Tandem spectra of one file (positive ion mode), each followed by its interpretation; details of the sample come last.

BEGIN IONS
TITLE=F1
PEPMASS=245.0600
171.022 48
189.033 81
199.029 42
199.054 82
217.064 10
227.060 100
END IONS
Losses from the precursor: CO to 217.064, CH2O2 to 199.054. RT 78.3 min.

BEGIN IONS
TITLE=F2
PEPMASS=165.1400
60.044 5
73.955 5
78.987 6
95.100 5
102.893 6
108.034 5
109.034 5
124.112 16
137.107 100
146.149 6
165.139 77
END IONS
By mass alone: 137.107 C8H13N2+, 124.112 C8H14N+. RT 78.4 min.

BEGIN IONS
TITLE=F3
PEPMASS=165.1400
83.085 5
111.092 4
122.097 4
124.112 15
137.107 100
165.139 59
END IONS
C10H17N2+; most likely C10H16N2 as [M+H]+. No structure assigned. Estimated probability 0.89. RT 79.0 min.
Peak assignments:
  165.139 C10H17N2+ (precursor)
  137.107 C8H13N2+ (C2H4 lost)
  124.112 C8H14N+ (C2H3N lost)
  122.097 C8H12N+ (C2H5N lost)
  111.092 C6H11N2+ (C4H6 lost)
  83.085 C6H11+ (C4H6N2 lost)

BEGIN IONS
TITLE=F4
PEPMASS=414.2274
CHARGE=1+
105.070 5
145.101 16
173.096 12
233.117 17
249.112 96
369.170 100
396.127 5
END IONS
Losses from the precursor: C2H7N to 369.170. Tentative formulas, best first: C24H32NO5+ (87% of fragment height). Assuming C24H32NO5+: main product ions: 369.170 C22H25O5+, 249.112 C14H17O4+, 233.117 C14H17O3+, 173.096 C12H13O+, 145.101 C11H13+, 105.070 C8H9+. RT 79.5 min.

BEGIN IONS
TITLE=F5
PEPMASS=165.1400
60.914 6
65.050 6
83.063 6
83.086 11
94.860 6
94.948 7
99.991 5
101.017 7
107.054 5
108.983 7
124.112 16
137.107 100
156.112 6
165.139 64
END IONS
By mass alone: 137.107 C8H13N2+, 124.112 C8H14N+, 83.086 C6H11+. RT 79.8 min.

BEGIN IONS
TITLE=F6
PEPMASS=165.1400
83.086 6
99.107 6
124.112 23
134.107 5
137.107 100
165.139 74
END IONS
C10H17N2+; most likely C10H16N2 as [M+H]+. No structure assigned. Estimated probability 0.86. RT 80.3 min.
Peak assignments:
  165.139 C10H17N2+ (precursor)
  137.107 C8H13N2+ (C2H4 lost)
  124.112 C8H14N+ (C2H3N lost)
  83.086 C6H11+ (C4H6N2 lost)

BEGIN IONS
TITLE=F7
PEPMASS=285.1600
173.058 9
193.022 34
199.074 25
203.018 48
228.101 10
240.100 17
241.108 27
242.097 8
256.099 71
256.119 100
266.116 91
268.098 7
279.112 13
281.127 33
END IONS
C17H21N2O2+; most likely C17H20N2O2 as [M+H]+. No structure assigned. Some main peaks are unassigned, so the spectrum may be mixed. RT 81.0 min.

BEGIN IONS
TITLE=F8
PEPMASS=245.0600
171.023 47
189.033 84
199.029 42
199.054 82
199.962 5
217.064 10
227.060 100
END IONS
Losses from the precursor: CO to 217.064, CH2O2 to 199.054. RT 81.4 min.

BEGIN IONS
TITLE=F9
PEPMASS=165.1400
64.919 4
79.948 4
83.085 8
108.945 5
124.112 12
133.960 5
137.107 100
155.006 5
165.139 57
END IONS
By mass alone: 137.107 C8H13N2+, 124.112 C8H14N+, 83.085 C6H11+. RT 81.6 min.

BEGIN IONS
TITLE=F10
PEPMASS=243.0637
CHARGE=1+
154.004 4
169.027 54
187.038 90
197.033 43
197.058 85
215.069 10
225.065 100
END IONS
Losses from the precursor: CO to 215.069, CH2O2 to 197.058. RT 81.8 min.

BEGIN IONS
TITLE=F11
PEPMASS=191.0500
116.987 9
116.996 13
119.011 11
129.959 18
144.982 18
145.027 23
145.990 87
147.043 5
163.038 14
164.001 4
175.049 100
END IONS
Reads as calcium adduct ion (CaC5H14N3Cl+). Estimated probability 0.61. RT 81.9 min.

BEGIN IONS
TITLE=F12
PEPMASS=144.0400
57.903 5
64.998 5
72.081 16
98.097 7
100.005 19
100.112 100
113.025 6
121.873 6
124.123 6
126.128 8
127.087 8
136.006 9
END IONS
Unknown. RT 82.0 min.

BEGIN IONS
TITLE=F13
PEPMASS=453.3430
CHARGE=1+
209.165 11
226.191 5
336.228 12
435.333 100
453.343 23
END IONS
Tentatively O=C1CCCCC(=O)NCCCCCCNC(=O)CCCCC(=O)NCCCCCCN1 (C24H44N4O4, [M+H]+). Estimated probability 0.64. RT 82.0 min.
Possible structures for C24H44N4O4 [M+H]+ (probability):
  64% O=C1CCCCC(=O)NCCCCCCNC(=O)CCCCC(=O)NCCCCCCN1
  8% O=C1CCCCCNC(=O)CCCCCNC(=O)CCCCCNC(=O)CCCCCN1
  28% other
Peak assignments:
  453.343 C24H45N4O4+ (precursor)
  435.333 C24H43N4O3+ (H2O lost)
  336.228 C18H30N3O3+
  226.191 C12H24N3O+
  209.165 C12H21N2O+

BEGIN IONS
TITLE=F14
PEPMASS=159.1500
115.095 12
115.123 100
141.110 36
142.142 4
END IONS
C8H19N2O+; most likely C8H18N2O as [M+H]+. No structure assigned. Estimated probability 0.76. RT 82.4 min.
Peak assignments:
  115.123 C6H15N2+ (C2H4O lost)

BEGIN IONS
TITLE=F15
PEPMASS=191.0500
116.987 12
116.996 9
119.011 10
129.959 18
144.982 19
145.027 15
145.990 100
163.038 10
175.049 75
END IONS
Reads as calcium adduct ion (CaC5H14N3Cl+). Estimated probability 0.61. RT 82.6 min.

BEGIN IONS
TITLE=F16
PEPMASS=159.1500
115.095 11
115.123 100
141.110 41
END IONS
C8H19N2O+; most likely C8H18N2O as [M+H]+. No structure assigned. Estimated probability 0.77. RT 83.2 min.
Peak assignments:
  115.123 C6H15N2+ (C2H4O lost)

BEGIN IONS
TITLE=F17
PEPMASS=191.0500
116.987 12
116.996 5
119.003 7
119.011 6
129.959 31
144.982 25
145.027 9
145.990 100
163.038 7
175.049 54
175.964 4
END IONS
Reads as calcium adduct ion (CaC5H14N3Cl+). Estimated probability 0.61. RT 83.8 min.

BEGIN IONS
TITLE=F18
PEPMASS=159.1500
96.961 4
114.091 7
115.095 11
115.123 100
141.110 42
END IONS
C8H19N2O+; most likely C8H18N2O as [M+H]+. No structure assigned. Estimated probability 0.76. RT 83.8 min.
Peak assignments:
  115.123 C6H15N2+ (C2H4O lost)
  114.091 C6H12NO+ (C2H7N lost)

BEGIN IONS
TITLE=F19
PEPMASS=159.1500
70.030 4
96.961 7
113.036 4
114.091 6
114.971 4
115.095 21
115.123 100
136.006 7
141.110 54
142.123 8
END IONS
C8H19N2O+; most likely C8H18N2O as [M+H]+. No structure assigned. Estimated probability 0.76. RT 84.4 min.
Peak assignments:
  142.123 C8H16NO+ (NH3 lost)
  115.123 C6H15N2+ (C2H4O lost)
  114.091 C6H12NO+ (C2H7N lost)
  70.030 C3H4NO+ (C5H15N lost)

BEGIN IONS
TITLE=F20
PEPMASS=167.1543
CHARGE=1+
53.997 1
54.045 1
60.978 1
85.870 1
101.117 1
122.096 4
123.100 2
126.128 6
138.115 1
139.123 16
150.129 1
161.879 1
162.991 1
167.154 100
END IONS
Best ion formula, uncertain: C10H19N2+. A better scan would help confirm this. Estimated probability 0.73. RT 84.5 min.
Peak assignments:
  167.154 C10H19N2+ (precursor)
  139.123 C8H15N2+ (C2H4 lost)
  126.128 C8H16N+ (C2H3N lost)
  122.096 C8H12N+ (C2H7N lost)

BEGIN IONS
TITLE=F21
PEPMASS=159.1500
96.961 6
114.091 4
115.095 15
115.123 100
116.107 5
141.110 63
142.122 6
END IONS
C8H19N2O+; most likely C8H18N2O as [M+H]+. No structure assigned. Estimated probability 0.76. RT 84.9 min.
Peak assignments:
  142.122 C8H16NO+ (NH3 lost)
  116.107 C6H14NO+ (C2H5N lost)
  115.123 C6H15N2+ (C2H4O lost)
  114.091 C6H12NO+ (C2H7N lost)

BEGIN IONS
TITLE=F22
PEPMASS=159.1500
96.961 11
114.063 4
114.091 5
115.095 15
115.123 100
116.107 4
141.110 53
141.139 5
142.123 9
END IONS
C8H19N2O+; most likely C8H18N2O as [M+H]+. No structure assigned. Estimated probability 0.77. RT 85.5 min.
Peak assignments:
  142.123 C8H16NO+ (NH3 lost)
  141.139 C8H17N2+ (H2O lost)
  116.107 C6H14NO+ (C2H5N lost)
  115.123 C6H15N2+ (C2H4O lost)
  114.091 C6H12NO+ (C2H7N lost)

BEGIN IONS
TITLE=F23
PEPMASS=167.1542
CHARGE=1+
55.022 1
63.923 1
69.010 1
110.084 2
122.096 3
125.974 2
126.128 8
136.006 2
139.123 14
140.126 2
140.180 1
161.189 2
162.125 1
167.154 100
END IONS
Ion formula C10H19N2+; adduct and structure open. A better scan would help confirm this. Estimated probability 0.98. RT 85.7 min.
Peak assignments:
  167.154 C10H19N2+ (precursor)
  139.123 C8H15N2+ (C2H4 lost)
  126.128 C8H16N+ (C2H3N lost)
  122.096 C8H12N+ (C2H7N lost)

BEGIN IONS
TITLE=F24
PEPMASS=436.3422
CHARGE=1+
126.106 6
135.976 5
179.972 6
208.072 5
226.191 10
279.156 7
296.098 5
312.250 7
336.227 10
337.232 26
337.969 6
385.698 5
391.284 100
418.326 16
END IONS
Best ion formula, uncertain: C26H46NO4+. Estimated probability 0.69. RT 86.4 min.
Peak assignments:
  391.284 C24H39O4+ (C2H7N lost)

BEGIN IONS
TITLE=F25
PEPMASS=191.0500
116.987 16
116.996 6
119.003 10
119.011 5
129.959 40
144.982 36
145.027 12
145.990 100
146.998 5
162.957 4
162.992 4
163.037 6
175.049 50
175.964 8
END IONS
Reads as calcium adduct ion (CaC5H14N3Cl+). Estimated probability 0.61. RT 86.7 min.

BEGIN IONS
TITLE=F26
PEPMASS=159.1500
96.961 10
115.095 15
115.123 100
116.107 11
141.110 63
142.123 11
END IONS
C8H19N2O+; most likely C8H18N2O as [M+H]+. No structure assigned. Estimated probability 0.77. RT 86.7 min.
Peak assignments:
  142.123 C8H16NO+ (NH3 lost)
  116.107 C6H14NO+ (C2H5N lost)
  115.123 C6H15N2+ (C2H4O lost)

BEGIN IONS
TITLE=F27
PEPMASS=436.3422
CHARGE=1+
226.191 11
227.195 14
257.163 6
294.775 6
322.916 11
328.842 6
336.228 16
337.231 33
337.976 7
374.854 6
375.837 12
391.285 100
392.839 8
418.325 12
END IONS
Best ion formula, uncertain: C26H46NO4+. Estimated probability 0.69. RT 87.0 min.
Peak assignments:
  391.285 C24H39O4+ (C2H7N lost)
  336.228 C20H32O4+•

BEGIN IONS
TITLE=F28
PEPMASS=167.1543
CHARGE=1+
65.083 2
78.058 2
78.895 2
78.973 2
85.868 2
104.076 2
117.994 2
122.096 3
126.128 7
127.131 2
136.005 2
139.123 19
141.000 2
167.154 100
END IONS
Ion formula C10H19N2+; adduct and structure open. A better scan would help confirm this. Estimated probability 0.96. RT 87.1 min.
Peak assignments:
  167.154 C10H19N2+ (precursor)
  139.123 C8H15N2+ (C2H4 lost)
  126.128 C8H16N+ (C2H3N lost)
  122.096 C8H12N+ (C2H7N lost)

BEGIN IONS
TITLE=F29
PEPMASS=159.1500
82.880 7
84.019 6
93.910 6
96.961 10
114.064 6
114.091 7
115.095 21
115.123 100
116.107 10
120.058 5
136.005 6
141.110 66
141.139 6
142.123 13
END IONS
Best ion formula, uncertain: C8H19N2O+. The call may need more than this one scan. Estimated probability 0.79. RT 87.3 min.
Peak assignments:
  142.123 C8H16NO+ (NH3 lost)
  141.139 C8H17N2+ (H2O lost)
  116.107 C6H14NO+ (C2H5N lost)
  115.123 C6H15N2+ (C2H4O lost)
  114.091 C6H12NO+ (C2H7N lost)

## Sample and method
Source given for the study: environmental samples
Mass spectrometer: LTQ Orbitrap Velos Pro
Health: hydraulic fracturing impacted
Microcosm type: abiotic
Material: stream water
Time: day 21
Treatment: DBNPA biocide
Setting: Laurel stream
Data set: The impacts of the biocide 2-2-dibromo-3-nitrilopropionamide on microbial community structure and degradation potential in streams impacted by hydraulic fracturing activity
